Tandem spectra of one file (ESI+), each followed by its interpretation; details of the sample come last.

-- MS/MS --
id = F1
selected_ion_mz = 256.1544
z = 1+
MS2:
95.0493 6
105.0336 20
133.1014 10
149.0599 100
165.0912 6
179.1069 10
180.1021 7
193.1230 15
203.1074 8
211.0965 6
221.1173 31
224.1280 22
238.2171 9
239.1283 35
The ion is C13H22NO4+. (p = 0.99). Retention 5.8 min.
Annotated peaks: 95.0493: C6H7O+ | 105.0336: C7H5O+ | 133.1014: C10H13+ | 165.0912: C10H13O2+ | 179.1069: C11H15O2+ | 180.1021: C10H14NO2+ | 193.1230: C12H17O2+ | 203.1074: C13H15O2+ | 211.0965: C11H15O4+ | 221.1173: C13H17O3+ | 224.1280: C12H18NO3+ | 239.1283: C13H19O4+

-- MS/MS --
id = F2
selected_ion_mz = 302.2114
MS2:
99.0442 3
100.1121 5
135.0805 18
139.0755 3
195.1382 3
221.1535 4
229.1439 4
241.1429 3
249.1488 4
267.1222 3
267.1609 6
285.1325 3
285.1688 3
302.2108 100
Tentative composition C19H28NO2+. (p = 0.82). Retention 5.9 min.
Annotated peaks: 99.0442: C5H7O2+ | 100.1121: C6H14N+ | 135.0805: C9H11O+ | 139.0755: C8H11O2+ | 195.1382: C12H19O2+ | 221.1535: C14H21O2+ | 302.2108: precursor

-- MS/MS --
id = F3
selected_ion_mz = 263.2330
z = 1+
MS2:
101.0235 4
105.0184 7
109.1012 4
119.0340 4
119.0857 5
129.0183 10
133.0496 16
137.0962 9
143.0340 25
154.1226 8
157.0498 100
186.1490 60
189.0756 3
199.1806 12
Formula: undetermined. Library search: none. Retention 5.9 min.

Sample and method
Source given for the study: environmental samples
Acquired on: Q Exactive
This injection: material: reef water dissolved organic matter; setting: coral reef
Dataset: Moorea2021 Diel PearlJam Recharge
Tags: Coral reefs, DOM
